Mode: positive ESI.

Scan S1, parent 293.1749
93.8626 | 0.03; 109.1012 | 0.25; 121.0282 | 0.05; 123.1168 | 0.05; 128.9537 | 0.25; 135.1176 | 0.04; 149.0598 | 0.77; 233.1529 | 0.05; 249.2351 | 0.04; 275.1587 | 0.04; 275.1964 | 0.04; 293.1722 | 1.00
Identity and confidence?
Fragments with one fitting formula: 123.1168 C9H15+, 109.1012 C8H13+. Formula: undetermined. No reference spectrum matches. Eluted at 12.4 min.

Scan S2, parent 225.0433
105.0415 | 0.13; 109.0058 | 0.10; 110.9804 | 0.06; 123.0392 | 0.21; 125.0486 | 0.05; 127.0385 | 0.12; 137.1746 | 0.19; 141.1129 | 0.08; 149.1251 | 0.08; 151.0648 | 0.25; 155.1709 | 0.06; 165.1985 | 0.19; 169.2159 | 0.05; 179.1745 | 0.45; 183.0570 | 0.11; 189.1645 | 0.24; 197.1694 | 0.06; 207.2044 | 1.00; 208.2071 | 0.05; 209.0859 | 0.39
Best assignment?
Formula: undetermined. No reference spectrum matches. Eluted at 12.5 min.

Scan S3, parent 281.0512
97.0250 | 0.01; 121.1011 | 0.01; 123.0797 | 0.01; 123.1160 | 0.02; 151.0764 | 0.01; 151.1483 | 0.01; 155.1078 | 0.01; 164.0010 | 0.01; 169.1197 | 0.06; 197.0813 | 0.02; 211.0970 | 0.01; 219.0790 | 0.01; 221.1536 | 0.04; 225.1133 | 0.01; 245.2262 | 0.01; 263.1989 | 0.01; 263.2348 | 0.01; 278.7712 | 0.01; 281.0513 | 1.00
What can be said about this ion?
Formula: undetermined. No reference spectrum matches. Eluted at 12.6 min.

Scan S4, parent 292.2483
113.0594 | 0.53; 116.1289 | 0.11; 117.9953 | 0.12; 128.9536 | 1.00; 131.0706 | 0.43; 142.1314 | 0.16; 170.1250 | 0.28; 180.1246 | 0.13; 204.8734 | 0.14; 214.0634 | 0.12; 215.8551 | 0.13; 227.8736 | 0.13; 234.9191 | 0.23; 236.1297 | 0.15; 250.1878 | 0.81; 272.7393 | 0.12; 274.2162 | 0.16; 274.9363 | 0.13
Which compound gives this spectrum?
Formula: undetermined. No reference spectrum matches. Eluted at 12.6 min.

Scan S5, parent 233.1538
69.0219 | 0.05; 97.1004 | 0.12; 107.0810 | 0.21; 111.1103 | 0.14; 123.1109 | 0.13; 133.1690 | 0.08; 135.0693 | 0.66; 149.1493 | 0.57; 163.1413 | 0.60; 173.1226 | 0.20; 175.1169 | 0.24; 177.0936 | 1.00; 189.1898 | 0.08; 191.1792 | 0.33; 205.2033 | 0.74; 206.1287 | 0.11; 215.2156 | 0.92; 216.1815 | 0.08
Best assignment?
Ion formula C15H21O2+; adduct and structure open. A better scan would help confirm this. Much of the strong signal is not assigned to this ion. Eluted at 12.6 min.

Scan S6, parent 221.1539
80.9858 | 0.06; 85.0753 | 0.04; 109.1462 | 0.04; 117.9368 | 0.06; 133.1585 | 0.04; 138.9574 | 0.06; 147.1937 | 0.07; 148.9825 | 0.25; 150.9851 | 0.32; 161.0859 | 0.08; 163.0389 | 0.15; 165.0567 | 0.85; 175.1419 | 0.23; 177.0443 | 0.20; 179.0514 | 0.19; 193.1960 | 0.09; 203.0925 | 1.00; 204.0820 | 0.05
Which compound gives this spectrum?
Ion formula C14H21O2+; adduct and structure open. A better scan would help confirm this. Much of the strong signal is not assigned to this ion. Eluted at 12.7 min.

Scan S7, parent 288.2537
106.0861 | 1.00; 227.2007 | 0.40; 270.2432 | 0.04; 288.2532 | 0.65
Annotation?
Tentatively Lauryl diethanolamide, CCCCCCCCCCCC(=O)N(CCO)CCO or a related isomer (C16H33NO3, [M+H]+). Likely class: Fatty Acyls. (p = 0.67). Eluted at 12.7 min.
Fragment ions: 106.0861: C4H12NO2+; 227.2007: C14H27O2+ loss of C2H7NO; 270.2432: C16H32NO2+ loss of H2O; 288.2532: C16H34NO3+ (precursor)
Structure candidates for C16H33NO3 [M+H]+, most likely first: Lauryl diethanolamide, CCCCCCCCCCCC(=O)N(CCO)CCO: 0.67; none of these: 0.33

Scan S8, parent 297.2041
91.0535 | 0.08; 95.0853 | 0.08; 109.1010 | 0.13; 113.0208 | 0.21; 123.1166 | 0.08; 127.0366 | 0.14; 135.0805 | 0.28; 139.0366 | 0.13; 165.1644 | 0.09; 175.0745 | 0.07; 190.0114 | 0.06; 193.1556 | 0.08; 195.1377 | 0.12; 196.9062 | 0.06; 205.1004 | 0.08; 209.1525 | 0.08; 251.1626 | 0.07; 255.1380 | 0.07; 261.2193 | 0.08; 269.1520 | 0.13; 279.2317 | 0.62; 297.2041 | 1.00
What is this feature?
Precursor loses C2H6O to 251.1626. Fragments with one fitting formula: 123.1166 C9H15+, 109.1010 C8H13+, 95.0853 C7H11+. Formula: undetermined. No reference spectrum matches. Eluted at 12.7 min.

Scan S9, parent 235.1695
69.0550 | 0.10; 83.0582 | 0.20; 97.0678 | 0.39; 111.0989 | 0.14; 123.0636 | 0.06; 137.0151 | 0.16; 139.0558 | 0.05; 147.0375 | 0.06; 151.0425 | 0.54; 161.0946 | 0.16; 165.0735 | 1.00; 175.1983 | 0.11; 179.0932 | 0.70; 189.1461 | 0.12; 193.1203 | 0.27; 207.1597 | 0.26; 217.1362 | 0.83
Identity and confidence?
Ion formula C15H23O2+; adduct and structure open. A better scan would help confirm this. Much of the strong signal is not assigned to this ion. Eluted at 12.8 min.

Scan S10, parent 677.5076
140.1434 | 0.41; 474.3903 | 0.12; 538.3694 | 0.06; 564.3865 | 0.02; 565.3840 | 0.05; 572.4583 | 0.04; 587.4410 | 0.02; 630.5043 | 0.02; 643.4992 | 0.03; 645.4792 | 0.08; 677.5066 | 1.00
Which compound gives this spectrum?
Fragments with one fitting formula: 140.1434 C9H18N+. Ranked ion formulas (unconfirmed): C37H70N2NaO7+ (80% of fragment height). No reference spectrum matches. Eluted at 12.9 min.

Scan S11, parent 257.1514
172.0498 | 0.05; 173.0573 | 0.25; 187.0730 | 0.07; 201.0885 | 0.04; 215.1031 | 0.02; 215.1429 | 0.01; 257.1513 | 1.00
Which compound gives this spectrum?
Likely formula C15H22O2 ([M+Na]+, ion C15H22NaO2+). Another ion of the same compound would help confirm this. (p = 0.88). Eluted at 13.1 min.
Fragment ions: 172.0498: C9H9NaO2+•; 173.0573: C9H10NaO2+ loss of C6H12; 187.0730: C10H12NaO2+ loss of C5H10; 201.0885: C11H14NaO2+ loss of C4H8; 215.1429: C15H19O+ loss of H3NaO; 257.1513: C15H22NaO2+ (precursor)

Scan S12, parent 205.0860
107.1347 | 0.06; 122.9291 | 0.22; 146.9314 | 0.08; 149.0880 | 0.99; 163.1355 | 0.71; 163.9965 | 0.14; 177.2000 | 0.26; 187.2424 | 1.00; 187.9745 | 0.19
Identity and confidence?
Ion formula probably C12H13O3+. A better scan would help confirm this. Much of the strong signal is not assigned to this ion. Eluted at 13.2 min.

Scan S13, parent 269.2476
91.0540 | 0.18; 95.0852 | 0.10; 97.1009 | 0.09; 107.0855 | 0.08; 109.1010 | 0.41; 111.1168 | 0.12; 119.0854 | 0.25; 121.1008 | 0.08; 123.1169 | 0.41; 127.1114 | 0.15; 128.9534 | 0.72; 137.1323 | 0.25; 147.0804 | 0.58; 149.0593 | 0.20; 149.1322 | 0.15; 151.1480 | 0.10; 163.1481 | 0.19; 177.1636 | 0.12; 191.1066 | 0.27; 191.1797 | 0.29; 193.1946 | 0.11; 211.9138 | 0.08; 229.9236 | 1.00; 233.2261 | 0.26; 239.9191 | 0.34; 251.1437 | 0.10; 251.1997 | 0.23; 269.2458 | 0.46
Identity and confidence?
Likely formula C17H32O2 ([M+H]+, ion C17H33O2+). Eluted at 13.4 min.

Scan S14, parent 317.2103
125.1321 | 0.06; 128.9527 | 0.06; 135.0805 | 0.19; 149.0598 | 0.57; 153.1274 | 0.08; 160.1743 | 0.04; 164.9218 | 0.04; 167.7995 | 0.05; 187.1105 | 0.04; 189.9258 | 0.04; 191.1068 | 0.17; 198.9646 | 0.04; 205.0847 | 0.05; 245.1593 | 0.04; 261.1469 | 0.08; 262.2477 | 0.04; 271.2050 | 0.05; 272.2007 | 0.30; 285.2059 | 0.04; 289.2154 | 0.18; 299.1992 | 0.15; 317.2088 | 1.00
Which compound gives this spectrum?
Precursor loses H2O to 299.1992, CO to 289.2154, C4H8 to 261.1469. Fragments with one fitting formula: 153.1274 C10H17O+, 135.0805 C9H11O+, 125.1321 C9H17+. Formula: undetermined. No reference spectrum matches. Eluted at 13.5 min.

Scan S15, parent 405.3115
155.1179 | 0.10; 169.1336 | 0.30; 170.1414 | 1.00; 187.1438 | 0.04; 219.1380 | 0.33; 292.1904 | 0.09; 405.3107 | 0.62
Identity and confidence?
Ranked ion formulas (unconfirmed): C24H41N2O3+ (97% of fragment height). The first would be C24H40N2O3 as [M+H]+. If C24H41N2O3+: fragment formulas: 292.1904 C17H26NO3+, 219.1380 C14H19O2+, 187.1438 C9H19N2O2+, 169.1336 C9H17N2O+, 155.1179 C8H15N2O+. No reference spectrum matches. Eluted at 13.5 min.

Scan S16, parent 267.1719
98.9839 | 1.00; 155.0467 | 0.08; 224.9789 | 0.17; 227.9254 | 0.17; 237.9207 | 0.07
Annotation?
[M+H]+ of C12H27O4P, probably Tributyl phosphate, CCCCOP(=O)(OCCCC)OCCCC. Likely class: Organic phosphoric acids and derivatives. (p = 0.87). Eluted at 13.6 min.
Fragment ions: 98.9839: H4O4P+; 155.0467: C4H12O4P+
Structure candidates for C12H27O4P [M+H]+, most likely first: Tributyl phosphate, CCCCOP(=O)(OCCCC)OCCCC: 0.87; none of these: 0.13

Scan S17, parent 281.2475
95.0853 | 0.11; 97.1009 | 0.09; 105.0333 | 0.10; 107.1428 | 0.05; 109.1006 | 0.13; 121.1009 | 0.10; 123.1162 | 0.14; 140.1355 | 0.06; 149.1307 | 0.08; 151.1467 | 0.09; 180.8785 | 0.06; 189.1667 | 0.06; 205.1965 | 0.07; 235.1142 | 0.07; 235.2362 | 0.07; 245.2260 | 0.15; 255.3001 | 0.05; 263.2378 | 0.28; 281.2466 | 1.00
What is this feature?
Ion formula C18H33O2+; adduct and structure open. Eluted at 13.7 min.

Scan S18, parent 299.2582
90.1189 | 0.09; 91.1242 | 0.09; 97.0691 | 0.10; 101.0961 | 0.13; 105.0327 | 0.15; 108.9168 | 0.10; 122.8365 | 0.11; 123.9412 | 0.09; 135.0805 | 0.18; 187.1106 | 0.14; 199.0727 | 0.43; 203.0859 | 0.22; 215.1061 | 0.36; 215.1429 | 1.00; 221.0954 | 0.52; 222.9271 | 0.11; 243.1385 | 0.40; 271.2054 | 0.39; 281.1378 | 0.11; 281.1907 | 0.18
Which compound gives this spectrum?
Ion formula probably C18H35O3+. Another ion of the same compound would help confirm this. Eluted at 13.7 min.

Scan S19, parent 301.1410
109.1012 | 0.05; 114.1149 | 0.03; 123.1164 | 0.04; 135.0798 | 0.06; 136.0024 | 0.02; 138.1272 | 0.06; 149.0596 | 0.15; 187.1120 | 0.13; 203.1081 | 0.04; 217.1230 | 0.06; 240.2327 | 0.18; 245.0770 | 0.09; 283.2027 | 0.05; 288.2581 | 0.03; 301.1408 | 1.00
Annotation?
Likely formula C16H22O4 ([M+Na]+, ion C16H22NaO4+). (p = 0.84). Eluted at 13.8 min.
Fragment ions: 109.1012: C8H13+; 123.1164: C9H15+; 135.0798: C9H11O+; 149.0596: C9H9O2+; 187.1120: C13H15O+; 217.1230: C14H17O2+ loss of C2H5NaO2; 301.1408: C16H22NaO4+ (precursor)
Structure candidates for C16H22O4 [M+Na]+, most likely first: Dibutyl phthalate, CCCCOC(=O)c1ccccc1C(=O)OCCCC: 0.23; Diisobutyl phthalate, CC(C)COC(=O)c1ccccc1C(=O)OCC(C)C: 0.04; none of these: 0.73

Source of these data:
Organism: Homo sapiens
Acquired on: LTQ Orbitrap Velos
Treatment: icMERS-CoV infection
Material: primary lung fibroblasts
Time: 0 h
Method: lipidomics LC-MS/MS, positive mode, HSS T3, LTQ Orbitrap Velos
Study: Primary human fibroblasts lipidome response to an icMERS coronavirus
